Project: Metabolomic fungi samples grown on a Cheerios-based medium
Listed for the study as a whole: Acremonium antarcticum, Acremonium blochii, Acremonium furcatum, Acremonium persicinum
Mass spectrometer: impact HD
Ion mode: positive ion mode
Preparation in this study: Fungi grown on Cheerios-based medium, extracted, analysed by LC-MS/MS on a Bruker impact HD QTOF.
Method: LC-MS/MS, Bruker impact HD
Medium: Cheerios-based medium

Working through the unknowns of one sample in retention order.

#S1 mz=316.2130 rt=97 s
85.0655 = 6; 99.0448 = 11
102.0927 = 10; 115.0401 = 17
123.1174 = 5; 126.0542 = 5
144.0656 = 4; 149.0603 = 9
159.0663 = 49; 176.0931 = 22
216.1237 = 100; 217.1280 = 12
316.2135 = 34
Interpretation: Tentatively COC(=O)CCC(=O)OCCN1C(C)(C)CC(O)CC1(C)C (C16H29NO5, [M+H]+).
Candidates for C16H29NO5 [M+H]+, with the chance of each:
COC(=O)CCC(=O)OCCN1C(C)(C)CC(O)CC1(C)C 53%
C=C(CC(=O)OC)OOCCN1C(C)(C)CC(O)CC1(C)C 6%
COC(=O)CCC(=O)OCCN1C(C)(C)CCC(O)C1(C)C 3%
something else 38%
Peak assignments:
316.2135: C16H30NO5+ precursor
216.1237: C10H18NO4+ (C6H12O lost)
176.0931: C7H14NO4+ (C9H16O lost)
159.0663: C7H11O4+ (C9H19NO lost)
149.0603: C9H9O2+ (C7H21NO3 lost)
144.0656: C6H10NO3+ (C10H20O2 lost)
123.1174: C9H15+ (C7H15NO5 lost)
115.0401: C5H7O3+
102.0927: C5H12NO+
99.0448: C5H7O2+
85.0655: C5H9O+

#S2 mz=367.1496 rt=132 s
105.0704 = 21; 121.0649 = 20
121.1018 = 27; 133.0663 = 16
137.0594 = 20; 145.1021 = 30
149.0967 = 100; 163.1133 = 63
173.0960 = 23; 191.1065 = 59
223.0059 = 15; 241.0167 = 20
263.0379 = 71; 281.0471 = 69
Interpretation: By mass alone: 163.1133 C11H15O+, 149.0967 C10H13O+, 145.1021 C11H13+, 121.1018 C9H13+, 105.0704 C8H9+.

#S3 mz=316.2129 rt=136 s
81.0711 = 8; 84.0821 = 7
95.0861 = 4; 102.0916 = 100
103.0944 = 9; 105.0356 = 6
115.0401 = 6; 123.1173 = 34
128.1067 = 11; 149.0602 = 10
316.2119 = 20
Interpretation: Ion C16H30NO5+, likely [M+H]+ of C16H29NO5; structure open. Likely class: Fatty Acyls.
Candidates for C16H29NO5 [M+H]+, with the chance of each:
COC(=O)CCC(=O)OCCN1C(C)(C)CC(O)CC1(C)C 11%
CC1(C)CC(OC(=O)CCCC(=O)O)CC(C)(C)N1CCO (in silico) 3%
COC(=O)CCC(=O)OC1CC(C)(C)N(CCO)C(C)(C)C1 (in silico) 3%
something else 83%
Peak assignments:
316.2119: C16H30NO5+ precursor
149.0602: C9H9O2+ (C7H21NO3 lost)
128.1067: C7H14NO+ (C9H16O4 lost)
123.1173: C9H15+ (C7H15NO5 lost)
115.0401: C5H7O3+
102.0916: C5H12NO+
95.0861: C7H11+
84.0821: C5H10N+
81.0711: C6H9+

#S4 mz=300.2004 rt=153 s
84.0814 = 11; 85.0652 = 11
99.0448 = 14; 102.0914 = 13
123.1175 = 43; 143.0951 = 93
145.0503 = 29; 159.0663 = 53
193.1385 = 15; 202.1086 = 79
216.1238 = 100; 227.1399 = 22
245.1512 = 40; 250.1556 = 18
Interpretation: By mass alone: 123.1175 C9H15+, 99.0448 C5H7O2+, 85.0652 C5H9O+, 84.0814 C5H10N+.

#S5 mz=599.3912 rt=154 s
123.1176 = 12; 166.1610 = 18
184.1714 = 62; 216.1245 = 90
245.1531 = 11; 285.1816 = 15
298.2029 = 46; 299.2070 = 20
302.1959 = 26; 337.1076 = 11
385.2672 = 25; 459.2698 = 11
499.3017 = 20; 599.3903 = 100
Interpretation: By mass alone: 123.1176 C9H15+.

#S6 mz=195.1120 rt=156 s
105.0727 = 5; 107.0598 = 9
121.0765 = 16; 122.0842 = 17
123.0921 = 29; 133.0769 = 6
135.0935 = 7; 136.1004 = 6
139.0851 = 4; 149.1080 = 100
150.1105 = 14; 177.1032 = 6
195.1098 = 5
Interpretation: By mass alone: 149.1080 C9H13N2+, 133.0769 C8H9N2+, 123.0921 C7H11N2+, 121.0765 C7H9N2+.

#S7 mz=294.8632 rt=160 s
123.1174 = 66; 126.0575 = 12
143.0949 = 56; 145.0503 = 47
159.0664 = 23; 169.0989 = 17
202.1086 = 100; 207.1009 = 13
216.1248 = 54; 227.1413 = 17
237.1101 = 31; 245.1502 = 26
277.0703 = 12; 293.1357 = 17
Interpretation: No confident match or formula.

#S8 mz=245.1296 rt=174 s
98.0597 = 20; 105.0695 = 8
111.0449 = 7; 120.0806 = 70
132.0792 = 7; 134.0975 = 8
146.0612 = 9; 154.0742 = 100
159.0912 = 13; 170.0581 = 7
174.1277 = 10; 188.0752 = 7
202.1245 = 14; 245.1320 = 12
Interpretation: Tentatively cyclo(L-Phe-D-Pro), O=C1NC(Cc2ccccc2)C(=O)N2CCCC12 or a related isomer (C14H16N2O2, [M+H]+).
Candidates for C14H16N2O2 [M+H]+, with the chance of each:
cyclo(L-Phe-D-Pro), O=C1NC(Cc2ccccc2)C(=O)N2CCCC12 56%
something else 44%
Peak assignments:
245.1320: C14H17N2O2+ precursor
202.1245: C13H16NO+ (HNCO lost)
174.1277: C12H16N+ (C2HNO2 lost)
154.0742: C7H10N2O2+•
146.0612: C9H8NO+ (C5H9NO lost)
134.0975: C9H12N+ (C5H5NO2 lost)
120.0806: C8H10N+ (C6H7NO2 lost)
111.0449: C6H7O2+ (C8H10N2 lost)
105.0695: C8H9+ (C6H8N2O2 lost)
98.0597: C5H8NO+ (C9H9NO lost)

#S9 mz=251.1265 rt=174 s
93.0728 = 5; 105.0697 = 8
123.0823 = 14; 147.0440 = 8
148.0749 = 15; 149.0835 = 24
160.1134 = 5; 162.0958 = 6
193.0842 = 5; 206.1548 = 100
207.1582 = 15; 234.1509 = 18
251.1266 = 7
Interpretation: Composition C12H20NaO4+; not identified further. This ion alone may not settle the call. Much of the strong signal is not assigned to this ion.

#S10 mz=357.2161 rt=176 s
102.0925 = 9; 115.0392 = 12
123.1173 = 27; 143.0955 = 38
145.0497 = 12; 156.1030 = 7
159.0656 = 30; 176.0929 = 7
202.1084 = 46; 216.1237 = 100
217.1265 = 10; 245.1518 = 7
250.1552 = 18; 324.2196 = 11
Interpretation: Reads as magnesium adduct ion (MgC17H34N2O2Cl+).

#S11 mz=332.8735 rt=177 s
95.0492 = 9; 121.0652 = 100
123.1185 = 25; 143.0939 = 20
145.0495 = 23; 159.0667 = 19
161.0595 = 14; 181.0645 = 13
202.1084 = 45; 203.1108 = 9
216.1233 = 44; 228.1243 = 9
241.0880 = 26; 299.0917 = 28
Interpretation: Unassigned.

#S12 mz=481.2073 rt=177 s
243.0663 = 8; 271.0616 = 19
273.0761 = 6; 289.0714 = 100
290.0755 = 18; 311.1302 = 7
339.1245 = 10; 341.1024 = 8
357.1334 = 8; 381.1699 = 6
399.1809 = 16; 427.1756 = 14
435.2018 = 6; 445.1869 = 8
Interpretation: Reads as metal adduct ion.

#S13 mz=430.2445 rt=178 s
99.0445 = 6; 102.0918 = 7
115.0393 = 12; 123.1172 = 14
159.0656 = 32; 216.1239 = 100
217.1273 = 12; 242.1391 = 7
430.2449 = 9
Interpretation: [M+H]+ of C21H35NO8, probably COC(=O)CCC(=O)OCCN1C(C)(C)CC(OC(=O)CCC(=O)OC)CC1(C)C.
Candidates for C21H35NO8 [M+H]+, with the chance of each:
COC(=O)CCC(=O)OCCN1C(C)(C)CC(OC(=O)CCC(=O)OC)CC1(C)C 78%
something else 22%
Peak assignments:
430.2449: C21H36NO8+ precursor
242.1391: C12H20NO4+ (C9H16O4 lost)
216.1239: C10H18NO4+
159.0656: C7H11O4+
123.1172: C9H15+
115.0393: C5H7O3+
102.0918: C5H12NO+
99.0445: C5H7O2+

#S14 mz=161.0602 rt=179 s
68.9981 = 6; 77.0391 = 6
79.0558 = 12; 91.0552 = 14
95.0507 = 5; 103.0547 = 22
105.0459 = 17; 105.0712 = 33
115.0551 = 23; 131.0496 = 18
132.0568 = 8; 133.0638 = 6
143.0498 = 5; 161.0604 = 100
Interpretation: Ion C10H9O2+, likely [M+H]+ of C10H8O2; structure open.
Candidates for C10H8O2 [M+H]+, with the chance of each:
6-Methylcoumarin, Cc1ccc2oc(=O)ccc2c1 21%
7-Methylcoumarin, Cc1ccc2ccc(=O)oc2c1 10%
something else 69%
Peak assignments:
161.0604: C10H9O2+ precursor
143.0498: C10H7O+ (H2O lost)
132.0568: C9H8O+•
131.0496: C9H7O+ (CH2O lost)
115.0551: C9H7+ (CH2O2 lost)
105.0712: C8H9+ (C2O2 lost)
103.0547: C8H7+ (C2H2O2 lost)
91.0552: C7H7+ (C3H2O2 lost)
77.0391: C6H5+ (C4H4O2 lost)
68.9981: C3HO2+ (C7H8 lost)

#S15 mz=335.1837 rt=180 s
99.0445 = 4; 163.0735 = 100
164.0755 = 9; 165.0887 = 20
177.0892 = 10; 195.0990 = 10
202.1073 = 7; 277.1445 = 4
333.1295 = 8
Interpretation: Tentative composition C15H31N2O2S2+. This spectrum alone may not be enough to confirm it. Much of the strong signal is not assigned to this ion.

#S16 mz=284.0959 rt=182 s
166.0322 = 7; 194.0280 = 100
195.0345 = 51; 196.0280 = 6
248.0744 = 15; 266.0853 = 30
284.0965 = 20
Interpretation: Neutral losses: H2O to 266.0853, 2 H2O to 248.0744.

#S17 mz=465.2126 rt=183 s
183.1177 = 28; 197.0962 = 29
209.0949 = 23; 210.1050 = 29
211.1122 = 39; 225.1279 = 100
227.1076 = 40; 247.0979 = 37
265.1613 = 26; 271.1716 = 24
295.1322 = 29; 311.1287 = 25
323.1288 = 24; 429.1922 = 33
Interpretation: Tentative composition C24H33O9+.
Peak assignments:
429.1922: C24H29O7+ (2 H2O lost)
271.1716: C18H23O2+ (C6H10O7 lost)
265.1613: C19H21O+
247.0979: C14H15O4+
227.1076: C15H15O2+
225.1279: C16H17O+
211.1122: C15H15O+
210.1050: C15H14O+•
197.0962: C14H13O+
183.1177: C14H15+

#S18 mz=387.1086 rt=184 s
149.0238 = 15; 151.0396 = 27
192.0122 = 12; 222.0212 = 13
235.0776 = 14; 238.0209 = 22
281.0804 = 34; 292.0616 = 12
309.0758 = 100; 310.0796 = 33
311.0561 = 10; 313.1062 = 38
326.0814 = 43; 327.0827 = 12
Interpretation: Ion C20H19O8+, likely [M+H]+ of C20H18O8; structure open.
Peak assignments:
326.0814: C18H14O6+•
311.0561: C17H11O6+ (C3H8O2 lost)
309.0758: C18H13O5+ (C2H6O3 lost)
235.0776: C16H11O2+ (C4H8O6 lost)
151.0396: C8H7O3+
149.0238: C8H5O3+

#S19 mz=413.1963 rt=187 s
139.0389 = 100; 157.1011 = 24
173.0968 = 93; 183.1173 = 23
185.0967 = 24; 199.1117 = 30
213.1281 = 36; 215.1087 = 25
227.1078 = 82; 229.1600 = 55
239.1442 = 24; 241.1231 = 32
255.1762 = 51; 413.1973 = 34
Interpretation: Unknown.

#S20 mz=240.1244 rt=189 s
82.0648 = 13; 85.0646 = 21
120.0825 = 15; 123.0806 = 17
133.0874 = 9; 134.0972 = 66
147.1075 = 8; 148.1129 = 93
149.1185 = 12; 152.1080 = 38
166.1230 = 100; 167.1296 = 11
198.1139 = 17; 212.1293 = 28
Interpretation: Ion C12H18NO4+, likely [M+H]+ of C12H17NO4; structure open.
Peak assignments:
212.1293: C11H18NO3+ (CO lost)
198.1139: C10H16NO3+ (C2H2O lost)
166.1230: C10H16NO+ (C2H2O3 lost)
152.1080: C9H14NO+ (C3H4O3 lost)
148.1129: C10H14N+ (C2H4O4 lost)
134.0972: C9H12N+ (C3H6O4 lost)
133.0874: C6H13O3+ (C6H5NO lost)
123.0806: C8H11O+ (C4H7NO3 lost)
85.0646: C5H9O+ (C7H9NO3 lost)
82.0648: C5H8N+ (C7H10O4 lost)

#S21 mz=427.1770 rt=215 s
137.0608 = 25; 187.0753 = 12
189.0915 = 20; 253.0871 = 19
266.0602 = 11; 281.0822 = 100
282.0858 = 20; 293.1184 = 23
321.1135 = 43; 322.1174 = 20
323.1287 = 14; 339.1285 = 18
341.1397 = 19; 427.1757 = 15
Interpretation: Tentative composition C24H27O7+.
Peak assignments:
427.1757: C24H27O7+ precursor
341.1397: C20H21O5+ (C4H6O2 lost)
323.1287: C20H19O4+ (C4H8O3 lost)
321.1135: C20H17O4+ (C4H10O3 lost)
293.1184: C19H17O3+ (C5H10O4 lost)
281.0822: C17H13O4+ (C7H14O3 lost)
253.0871: C16H13O3+ (C8H14O4 lost)
189.0915: C12H13O2+
137.0608: C8H9O2+

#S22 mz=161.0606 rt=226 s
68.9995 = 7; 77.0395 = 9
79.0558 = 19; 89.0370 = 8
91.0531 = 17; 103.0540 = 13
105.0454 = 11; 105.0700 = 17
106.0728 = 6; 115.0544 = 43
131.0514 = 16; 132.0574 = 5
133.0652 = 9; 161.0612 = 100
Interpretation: Composition C10H9O2+; not identified further. A better scan would help confirm this.

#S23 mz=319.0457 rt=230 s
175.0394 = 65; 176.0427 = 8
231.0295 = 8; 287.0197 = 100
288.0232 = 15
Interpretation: Tentatively Lateropyrone, COC(=O)c1oc(=O)c2c(O)c3c(=O)cc(C)oc3cc2c1O (C15H10O8, [M+H]+). Likely class: Benzopyrans.
Candidates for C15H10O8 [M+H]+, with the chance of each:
Lateropyrone, COC(=O)c1oc(=O)c2c(O)c3c(=O)cc(C)oc3cc2c1O 61%
COC(=O)c1c(C)c2c(=O)cc(O)c3c(O)oc(O)c(c1=O)c32 25%
something else 14%
Peak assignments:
231.0295: C12H7O5+ (C3H4O3 lost)
175.0394: C10H7O3+ (C5H4O5 lost)

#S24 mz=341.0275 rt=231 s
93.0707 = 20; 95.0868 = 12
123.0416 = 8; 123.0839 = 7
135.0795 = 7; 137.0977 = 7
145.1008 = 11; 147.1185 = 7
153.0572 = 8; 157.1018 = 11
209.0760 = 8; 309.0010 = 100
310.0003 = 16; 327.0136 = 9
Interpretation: Ion C15H10NaO8+, likely [M+Na]+ of C15H10O8; structure open.
Candidates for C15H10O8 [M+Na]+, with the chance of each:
Lateropyrone, COC(=O)c1oc(=O)c2c(O)c3c(=O)cc(C)oc3cc2c1O 44%
something else 56%
Peak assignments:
327.0136: C14H8NaO8+ (CH2 lost)

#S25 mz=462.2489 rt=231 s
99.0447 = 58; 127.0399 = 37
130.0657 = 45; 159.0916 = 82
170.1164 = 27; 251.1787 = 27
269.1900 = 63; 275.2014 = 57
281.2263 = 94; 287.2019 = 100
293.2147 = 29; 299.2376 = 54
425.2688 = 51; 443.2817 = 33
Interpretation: By mass alone: 130.0657 C9H8N+, 127.0399 C6H7O3+, 99.0447 C5H7O2+. Possible markers: 130.0657 (indole methylene).

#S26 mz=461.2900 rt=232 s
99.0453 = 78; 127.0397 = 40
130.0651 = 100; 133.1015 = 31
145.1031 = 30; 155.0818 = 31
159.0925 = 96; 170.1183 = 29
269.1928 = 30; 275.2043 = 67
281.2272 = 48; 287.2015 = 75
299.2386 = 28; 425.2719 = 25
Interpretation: Tentative composition C27H41O6+. A better scan would help confirm this. Much of the strong signal is not assigned to this ion.

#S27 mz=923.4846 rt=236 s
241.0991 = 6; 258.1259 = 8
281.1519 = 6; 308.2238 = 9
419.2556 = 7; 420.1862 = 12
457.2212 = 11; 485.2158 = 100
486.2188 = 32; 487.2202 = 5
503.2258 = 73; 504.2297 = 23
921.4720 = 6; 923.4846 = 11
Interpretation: Tentatively CC(O)CCCC=CC=CC(=O)CCCCCCCC(=O)NC(CCC(N)=O)C(=O)NC1C(O)=NCCC(O)=NC(Cc2c[nH]c3ccccc23)C(O)=NC(CO)C(O)=NCC(=O)OC1C (C46H66N8O12, [M+H]+).
Candidates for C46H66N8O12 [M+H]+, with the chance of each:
CC(O)CCCC=CC=CC(=O)CCCCCCCC(=O)NC(CCC(N)=O)C(=O)NC1C(O)=NCCC(O)=NC(Cc2c[nH]c3ccccc23)C(O)=NC(CO)C(O)=NCC(=O)OC1C 64%
something else 36%
Peak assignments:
923.4846: C46H67N8O12+ precursor
308.2238: C18H30NO3+
258.1259: C14H16N3O2+
241.0991: C14H13N2O2+

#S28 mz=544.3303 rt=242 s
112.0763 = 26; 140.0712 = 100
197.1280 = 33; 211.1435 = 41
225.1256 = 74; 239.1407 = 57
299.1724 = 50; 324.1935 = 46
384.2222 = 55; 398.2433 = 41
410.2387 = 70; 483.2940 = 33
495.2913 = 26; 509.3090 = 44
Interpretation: By mass alone: 140.0712 C7H10NO2+, 112.0763 C6H10NO+.

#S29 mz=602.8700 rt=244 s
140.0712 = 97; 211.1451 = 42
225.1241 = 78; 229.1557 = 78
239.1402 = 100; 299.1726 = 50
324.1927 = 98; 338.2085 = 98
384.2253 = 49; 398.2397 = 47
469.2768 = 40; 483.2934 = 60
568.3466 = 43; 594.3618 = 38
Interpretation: By mass alone: 140.0712 C7H10NO2+.
